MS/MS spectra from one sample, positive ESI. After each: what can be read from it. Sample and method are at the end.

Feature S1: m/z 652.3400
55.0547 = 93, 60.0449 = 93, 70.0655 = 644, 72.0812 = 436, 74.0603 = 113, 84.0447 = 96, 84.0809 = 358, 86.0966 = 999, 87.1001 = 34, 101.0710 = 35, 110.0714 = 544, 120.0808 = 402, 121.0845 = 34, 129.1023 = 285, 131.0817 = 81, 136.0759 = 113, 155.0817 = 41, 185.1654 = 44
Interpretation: By mass alone: 136.0759 C8H10NO+, 131.0817 C5H11N2O2+, 129.1023 C6H13N2O+, 120.0808 C8H10N+, 110.0714 C5H8N3+, 86.0966 C5H12N+, 84.0809 C5H10N+, 84.0447 C4H6NO+, 74.0603 C3H8NO+, 72.0812 C4H10N+, 70.0655 C4H8N+, 60.0449 C2H6NO+, 55.0547 C4H7+. Often a marker: 120.0808 (phenylalanine immonium), 110.0714 (histidine immonium), 86.0966 (leucine or isoleucine immonium); isomers are possible. Candidate ion formulas, none certain: C27H50N5O13+, score 0.09. Eluted at 4.6 min.

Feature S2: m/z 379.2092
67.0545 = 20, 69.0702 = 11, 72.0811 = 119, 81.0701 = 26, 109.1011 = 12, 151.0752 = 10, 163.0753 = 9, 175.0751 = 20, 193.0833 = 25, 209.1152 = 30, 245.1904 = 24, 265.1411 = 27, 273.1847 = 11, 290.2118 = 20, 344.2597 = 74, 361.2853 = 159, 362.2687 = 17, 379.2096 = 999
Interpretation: Tentative composition C19H32NaO6+. Another ion of the same compound would help confirm this. Eluted at 4.6 min.

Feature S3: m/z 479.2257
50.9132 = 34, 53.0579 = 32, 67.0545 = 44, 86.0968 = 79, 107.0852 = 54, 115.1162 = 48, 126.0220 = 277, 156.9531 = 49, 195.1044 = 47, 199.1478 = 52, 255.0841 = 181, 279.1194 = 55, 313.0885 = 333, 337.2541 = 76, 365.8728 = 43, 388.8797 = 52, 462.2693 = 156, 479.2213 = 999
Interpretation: By mass alone: 107.0852 C8H11+, 86.0968 C5H12N+, 67.0545 C5H7+. Often a marker: 86.0968 (leucine or isoleucine immonium); isomers are possible. Eluted at 4.6 min.

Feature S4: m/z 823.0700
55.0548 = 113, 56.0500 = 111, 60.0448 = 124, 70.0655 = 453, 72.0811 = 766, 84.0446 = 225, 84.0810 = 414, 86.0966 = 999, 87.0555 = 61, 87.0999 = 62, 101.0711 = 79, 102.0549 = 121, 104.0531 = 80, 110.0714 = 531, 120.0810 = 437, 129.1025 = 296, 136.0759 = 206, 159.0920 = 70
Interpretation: By mass alone: 159.0920 C10H11N2+, 136.0759 C8H10NO+, 129.1025 C6H13N2O+, 120.0810 C8H10N+, 110.0714 C5H8N3+, 102.0549 C4H8NO2+, 101.0711 C4H9N2O+, 87.0555 C3H7N2O+, 86.0966 C5H12N+, 84.0810 C5H10N+, 84.0446 C4H6NO+, 72.0811 C4H10N+, 70.0655 C4H8N+, 60.0448 C2H6NO+, 56.0500 C3H6N+, 55.0548 C4H7+. Often a marker: 136.0759 (tyrosine immonium), 120.0810 (phenylalanine immonium), 110.0714 (histidine immonium); isomers are possible. Eluted at 4.7 min.

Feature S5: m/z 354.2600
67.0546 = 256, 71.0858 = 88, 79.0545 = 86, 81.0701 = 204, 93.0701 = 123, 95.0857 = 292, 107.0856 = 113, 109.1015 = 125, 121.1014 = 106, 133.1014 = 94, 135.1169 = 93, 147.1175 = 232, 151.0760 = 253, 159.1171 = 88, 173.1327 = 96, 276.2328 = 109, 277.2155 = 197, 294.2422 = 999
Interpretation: By mass alone: 151.0760 C9H11O2+, 147.1175 C11H15+, 135.1169 C10H15+, 133.1014 C10H13+, 121.1014 C9H13+, 109.1015 C8H13+, 107.0856 C8H11+, 95.0857 C7H11+, 93.0701 C7H9+, 81.0701 C6H9+, 79.0545 C6H7+, 71.0858 C5H11+, 67.0546 C5H7+. Eluted at 4.7 min.

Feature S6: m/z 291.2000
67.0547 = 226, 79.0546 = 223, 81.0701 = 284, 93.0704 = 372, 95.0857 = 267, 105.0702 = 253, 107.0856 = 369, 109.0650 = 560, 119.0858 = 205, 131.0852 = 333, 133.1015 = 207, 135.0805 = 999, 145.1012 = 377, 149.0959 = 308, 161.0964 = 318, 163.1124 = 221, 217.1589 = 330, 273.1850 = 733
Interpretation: By mass alone: 81.0701 C6H9+, 79.0546 C6H7+, 67.0547 C5H7+. Eluted at 4.7 min.

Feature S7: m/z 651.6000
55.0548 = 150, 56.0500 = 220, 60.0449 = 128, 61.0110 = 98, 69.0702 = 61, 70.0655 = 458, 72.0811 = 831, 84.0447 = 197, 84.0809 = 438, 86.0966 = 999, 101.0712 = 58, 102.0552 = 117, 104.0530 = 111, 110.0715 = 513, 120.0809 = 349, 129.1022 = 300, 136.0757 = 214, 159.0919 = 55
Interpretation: By mass alone: 159.0919 C10H11N2+, 136.0757 C8H10NO+, 129.1022 C6H13N2O+, 120.0809 C8H10N+, 110.0715 C5H8N3+, 102.0552 C4H8NO2+, 101.0712 C4H9N2O+, 86.0966 C5H12N+, 84.0809 C5H10N+, 84.0447 C4H6NO+, 72.0811 C4H10N+, 70.0655 C4H8N+, 69.0702 C5H9+, 60.0449 C2H6NO+, 56.0500 C3H6N+, 55.0548 C4H7+. Often a marker: 136.0757 (tyrosine immonium), 120.0809 (phenylalanine immonium), 110.0715 (histidine immonium); isomers are possible. Eluted at 4.7 min.

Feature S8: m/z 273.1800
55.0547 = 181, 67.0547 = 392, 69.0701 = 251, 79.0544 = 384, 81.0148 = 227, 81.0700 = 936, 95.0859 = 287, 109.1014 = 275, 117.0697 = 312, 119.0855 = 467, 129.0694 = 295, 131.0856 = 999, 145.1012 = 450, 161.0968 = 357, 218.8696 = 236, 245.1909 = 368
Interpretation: By mass alone: 109.1014 C8H13+, 95.0859 C7H11+, 81.0700 C6H9+, 79.0544 C6H7+, 69.0701 C5H9+, 67.0547 C5H7+, 55.0547 C4H7+. Candidate ion formulas, none certain: C13H25N2O4+, score 0.38. Eluted at 4.8 min.

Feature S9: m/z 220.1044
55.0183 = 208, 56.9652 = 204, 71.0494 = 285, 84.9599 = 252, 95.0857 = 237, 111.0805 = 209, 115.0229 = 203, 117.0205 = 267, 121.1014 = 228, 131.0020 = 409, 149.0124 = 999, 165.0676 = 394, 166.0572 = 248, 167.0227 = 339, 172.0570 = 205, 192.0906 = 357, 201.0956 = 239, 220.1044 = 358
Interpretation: By mass alone: 111.0805 C7H11O+, 95.0857 C7H11+, 71.0494 C4H7O+, 55.0183 C3H3O+. Eluted at 4.8 min.

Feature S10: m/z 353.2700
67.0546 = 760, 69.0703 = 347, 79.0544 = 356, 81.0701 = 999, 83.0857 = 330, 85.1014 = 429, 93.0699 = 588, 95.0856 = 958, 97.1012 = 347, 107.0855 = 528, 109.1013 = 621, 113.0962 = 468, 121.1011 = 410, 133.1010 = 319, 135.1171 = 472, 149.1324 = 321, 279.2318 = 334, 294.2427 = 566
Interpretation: A weak lead: MG 18:3, C21H36O4, [M+H]+. Estimated probability 0.55. Eluted at 4.8 min.
Peaks: 279.2318 C18H31O2+ (C3H6O2 lost); 149.1324 C11H17+; 135.1171 C10H15+; 133.1010 C10H13+; 121.1011 C9H13+; 113.0962 C7H13O+; 109.1013 C8H13+; 107.0855 C8H11+; 97.1012 C7H13+; 95.0856 C7H11+; 93.0699 C7H9+; 85.1014 C6H13+; 83.0857 C6H11+; 81.0701 C6H9+; 79.0544 C6H7+; 69.0703 C5H9+; 67.0546 C5H7+

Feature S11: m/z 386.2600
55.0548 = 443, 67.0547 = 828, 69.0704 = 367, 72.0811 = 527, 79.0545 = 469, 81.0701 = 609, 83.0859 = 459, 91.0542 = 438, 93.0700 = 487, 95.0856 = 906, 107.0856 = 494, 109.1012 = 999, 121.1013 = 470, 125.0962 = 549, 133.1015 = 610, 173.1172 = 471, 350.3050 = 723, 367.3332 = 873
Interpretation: By mass alone: 173.1172 C9H17O3+, 133.1015 C10H13+, 125.0962 C8H13O+, 121.1013 C9H13+, 109.1012 C8H13+, 107.0856 C8H11+, 95.0856 C7H11+, 93.0700 C7H9+, 91.0542 C7H7+, 83.0859 C6H11+, 81.0701 C6H9+, 79.0545 C6H7+, 72.0811 C4H10N+, 69.0704 C5H9+, 67.0547 C5H7+, 55.0548 C4H7+. Often a marker: 91.0542 (benzyl or tropylium); isomers are possible. Eluted at 4.8 min.

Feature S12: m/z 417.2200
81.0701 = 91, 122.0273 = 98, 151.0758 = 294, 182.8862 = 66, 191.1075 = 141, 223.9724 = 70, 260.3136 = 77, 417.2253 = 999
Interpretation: By mass alone: 151.0758 C9H11O2+, 81.0701 C6H9+. Candidate ion formulas, none certain: C23H33N2O3S+, score 0.08. Eluted at 4.8 min.

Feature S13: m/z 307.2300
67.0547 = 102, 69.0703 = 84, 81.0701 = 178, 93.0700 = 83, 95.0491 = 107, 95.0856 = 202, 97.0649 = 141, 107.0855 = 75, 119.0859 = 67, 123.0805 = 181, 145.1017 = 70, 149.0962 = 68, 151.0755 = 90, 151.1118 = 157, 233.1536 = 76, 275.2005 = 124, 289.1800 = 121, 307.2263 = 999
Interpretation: Candidate ion formulas, none certain: C16H35O3S+, score 0.74. If right, neutral C16H34O3S, [M+H]+. Assuming C16H35O3S+: main product ions: 151.1118 C10H15O+, 123.0805 C8H11O+, 119.0859 C9H11+, 107.0855 C8H11+, 97.0649 C6H9O+, 95.0856 C7H11+, 95.0491 C6H7O+, 93.0700 C7H9+, 81.0701 C6H9+, 69.0703 C5H9+, 67.0547 C5H7+. Eluted at 4.8 min.

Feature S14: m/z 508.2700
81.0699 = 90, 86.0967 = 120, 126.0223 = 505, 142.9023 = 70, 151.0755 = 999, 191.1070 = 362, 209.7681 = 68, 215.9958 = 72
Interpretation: By mass alone: 86.0967 C5H12N+, 81.0699 C6H9+. Candidate ion formulas, none certain: C25H43NNaO6S+, score 0.27. Eluted at 4.9 min.

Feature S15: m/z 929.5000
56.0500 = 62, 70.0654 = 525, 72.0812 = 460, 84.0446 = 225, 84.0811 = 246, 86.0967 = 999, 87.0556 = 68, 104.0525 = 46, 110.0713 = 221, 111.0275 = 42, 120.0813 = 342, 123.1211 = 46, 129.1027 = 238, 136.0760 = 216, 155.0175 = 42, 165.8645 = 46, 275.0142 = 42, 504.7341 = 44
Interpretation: By mass alone: 136.0760 C8H10NO+, 129.1027 C6H13N2O+, 120.0813 C8H10N+, 110.0713 C5H8N3+, 87.0556 C3H7N2O+, 86.0967 C5H12N+, 84.0811 C5H10N+, 84.0446 C4H6NO+, 72.0812 C4H10N+, 70.0654 C4H8N+, 56.0500 C3H6N+. Often a marker: 136.0760 (tyrosine immonium), 120.0813 (phenylalanine immonium), 110.0713 (histidine immonium); isomers are possible. Eluted at 4.9 min.

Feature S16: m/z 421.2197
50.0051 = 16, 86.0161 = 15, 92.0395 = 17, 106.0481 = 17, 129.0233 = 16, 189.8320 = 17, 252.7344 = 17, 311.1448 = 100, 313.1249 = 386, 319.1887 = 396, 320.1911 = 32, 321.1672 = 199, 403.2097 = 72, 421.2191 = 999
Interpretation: Tentative composition C21H34NaO7+. Estimated probability 0.86. Eluted at 4.9 min.
Peaks: 421.2191 C21H34NaO7+ precursor; 403.2097 C21H32NaO6+ (H2O lost); 321.1672 C16H26NaO5+; 319.1887 C17H28NaO4+

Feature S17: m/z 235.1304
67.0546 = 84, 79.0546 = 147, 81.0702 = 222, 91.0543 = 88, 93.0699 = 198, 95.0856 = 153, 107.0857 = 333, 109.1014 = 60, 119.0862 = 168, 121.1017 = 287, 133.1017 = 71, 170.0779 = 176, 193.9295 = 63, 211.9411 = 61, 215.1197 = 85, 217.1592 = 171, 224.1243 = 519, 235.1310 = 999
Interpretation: Tentative composition C12H20NaO3+. Estimated probability 0.89. Eluted at 4.9 min.
Peaks: 235.1310 C12H20NaO3+ precursor; 133.1017 C10H13+; 121.1017 C9H13+; 119.0862 C9H11+; 109.1014 C8H13+; 107.0857 C8H11+; 95.0856 C7H11+; 93.0699 C7H9+; 91.0543 C7H7+; 81.0702 C6H9+; 79.0546 C6H7+; 67.0546 C5H7+

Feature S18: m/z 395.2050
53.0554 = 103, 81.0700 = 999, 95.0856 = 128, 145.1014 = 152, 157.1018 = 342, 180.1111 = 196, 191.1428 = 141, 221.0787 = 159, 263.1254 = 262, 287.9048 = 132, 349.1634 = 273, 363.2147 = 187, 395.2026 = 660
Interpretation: Mass differences fit C2H6O to 349.1634. By mass alone: 157.1018 C12H13+, 145.1014 C11H13+, 95.0856 C7H11+, 81.0700 C6H9+. Eluted at 5.0 min.

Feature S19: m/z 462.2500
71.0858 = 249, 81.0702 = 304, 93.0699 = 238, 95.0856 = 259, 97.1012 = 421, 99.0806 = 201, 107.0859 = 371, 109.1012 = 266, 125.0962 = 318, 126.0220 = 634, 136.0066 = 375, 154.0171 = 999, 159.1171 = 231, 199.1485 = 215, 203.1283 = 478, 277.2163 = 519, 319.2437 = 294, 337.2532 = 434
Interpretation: By mass alone: 159.1171 C12H15+, 125.0962 C8H13O+, 109.1012 C8H13+, 107.0859 C8H11+, 99.0806 C6H11O+, 97.1012 C7H13+, 95.0856 C7H11+, 93.0699 C7H9+, 81.0702 C6H9+, 71.0858 C5H11+. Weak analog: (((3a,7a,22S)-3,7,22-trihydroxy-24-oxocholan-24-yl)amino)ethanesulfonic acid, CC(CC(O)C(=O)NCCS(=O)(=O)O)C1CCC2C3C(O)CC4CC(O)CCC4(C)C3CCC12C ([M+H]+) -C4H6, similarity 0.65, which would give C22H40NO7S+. Eluted at 5.0 min.

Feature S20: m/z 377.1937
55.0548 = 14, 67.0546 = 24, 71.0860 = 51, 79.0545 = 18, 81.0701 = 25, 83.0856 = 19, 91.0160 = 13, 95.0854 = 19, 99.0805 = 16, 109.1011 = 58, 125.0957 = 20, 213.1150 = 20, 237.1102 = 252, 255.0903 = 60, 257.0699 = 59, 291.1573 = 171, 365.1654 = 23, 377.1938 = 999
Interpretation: Tentative composition C19H30NaO6+. Estimated probability 0.56. Eluted at 5.1 min.
Peaks: 377.1938 C19H30NaO6+ precursor; 291.1573 C15H24NaO4+ (C4H6O2 lost); 237.1102 C11H18NaO4+; 125.0957 C8H13O+; 109.1011 C8H13+; 99.0805 C6H11O+; 95.0854 C7H11+; 91.0160 C4H4NaO+; 83.0856 C6H11+; 81.0701 C6H9+; 79.0545 C6H7+; 71.0860 C5H11+; 67.0546 C5H7+; 55.0548 C4H7+

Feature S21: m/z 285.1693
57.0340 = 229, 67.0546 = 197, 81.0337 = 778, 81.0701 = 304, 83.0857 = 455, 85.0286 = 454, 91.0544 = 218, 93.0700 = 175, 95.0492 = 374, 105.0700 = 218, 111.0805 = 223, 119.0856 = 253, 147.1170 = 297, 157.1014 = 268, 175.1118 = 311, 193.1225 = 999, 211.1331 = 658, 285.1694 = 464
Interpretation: C15H25O5+; most likely C15H24O5 as [M+H]+. No structure assigned. Likely class: Fatty Acyls. Estimated probability 0.73. Eluted at 5.2 min.
Peaks: 285.1694 C15H25O5+ precursor; 211.1331 C12H19O3+ (C3H6O2 lost); 193.1225 C12H17O2+ (C3H8O3 lost); 175.1118 C12H15O+; 157.1014 C12H13+; 147.1170 C11H15+; 119.0856 C9H11+; 111.0805 C7H11O+; 105.0700 C8H9+; 95.0492 C6H7O+; 93.0700 C7H9+; 91.0544 C7H7+; 85.0286 C4H5O2+; 83.0857 C6H11+; 81.0701 C6H9+; 81.0337 C5H5O+; 67.0546 C5H7+; 57.0340 C3H5O+
Candidates for C15H24O5 [M+H]+, with the chance of each: O=C(CCCCCCCc1ccco1)OCC(O)CO (in silico) (0.11); CCC=CCC1C(=O)CCC1CC(=O)OCC(O)CO (0.10); not listed (0.79)

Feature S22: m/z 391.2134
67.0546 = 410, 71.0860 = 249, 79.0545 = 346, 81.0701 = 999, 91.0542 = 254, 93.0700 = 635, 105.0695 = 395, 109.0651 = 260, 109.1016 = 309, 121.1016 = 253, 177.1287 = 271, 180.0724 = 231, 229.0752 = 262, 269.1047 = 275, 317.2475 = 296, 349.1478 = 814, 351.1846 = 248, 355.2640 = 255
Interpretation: By mass alone: 121.1016 C9H13+, 109.1016 C8H13+, 109.0651 C7H9O+, 105.0695 C8H9+, 93.0700 C7H9+, 91.0542 C7H7+, 81.0701 C6H9+, 79.0545 C6H7+, 71.0860 C5H11+, 67.0546 C5H7+. Often a marker: 91.0542 (benzyl or tropylium); isomers are possible. Eluted at 5.3 min.

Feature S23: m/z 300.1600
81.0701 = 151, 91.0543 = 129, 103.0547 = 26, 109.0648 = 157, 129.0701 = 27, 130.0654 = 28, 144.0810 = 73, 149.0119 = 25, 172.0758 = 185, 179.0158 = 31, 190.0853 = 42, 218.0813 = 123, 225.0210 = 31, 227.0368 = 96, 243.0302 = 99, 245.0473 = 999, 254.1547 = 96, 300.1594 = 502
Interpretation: C18H22NO3+; most likely C18H21NO3 as [M+H]+. No structure assigned. Eluted at 5.3 min.

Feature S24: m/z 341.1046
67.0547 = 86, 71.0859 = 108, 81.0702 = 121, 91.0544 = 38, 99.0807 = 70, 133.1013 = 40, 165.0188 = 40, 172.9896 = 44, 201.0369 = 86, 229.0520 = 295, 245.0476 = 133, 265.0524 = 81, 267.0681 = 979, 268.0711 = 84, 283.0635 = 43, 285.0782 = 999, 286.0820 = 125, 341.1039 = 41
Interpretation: By mass alone: 99.0807 C6H11O+, 81.0702 C6H9+, 71.0859 C5H11+, 67.0547 C5H7+. Eluted at 5.3 min.

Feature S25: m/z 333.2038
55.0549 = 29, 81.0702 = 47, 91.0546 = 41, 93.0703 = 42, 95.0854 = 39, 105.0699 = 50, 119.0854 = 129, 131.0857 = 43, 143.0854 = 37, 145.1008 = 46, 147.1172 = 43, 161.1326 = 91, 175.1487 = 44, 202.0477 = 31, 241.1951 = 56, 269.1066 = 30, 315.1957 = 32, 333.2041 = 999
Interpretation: Tentative composition C18H30NaO4+. Estimated probability 0.79. Eluted at 5.3 min.
Peaks: 333.2041 C18H30NaO4+ precursor; 241.1951 C18H25+ (H5NaO4 lost); 175.1487 C13H19+; 161.1326 C12H17+; 147.1172 C11H15+; 145.1008 C11H13+; 143.0854 C11H11+; 131.0857 C10H11+; 119.0854 C9H11+; 105.0699 C8H9+; 95.0854 C7H11+; 93.0703 C7H9+; 91.0546 C7H7+; 81.0702 C6H9+; 55.0549 C4H7+

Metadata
Organism or sample type: Mus musculus
Acquired on: Q Exactive
Material: ileum
Extract: methanol-water (1:1)
Method: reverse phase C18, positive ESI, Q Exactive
Dataset: ABX 3D Mouse Plates 1-16
MassIVE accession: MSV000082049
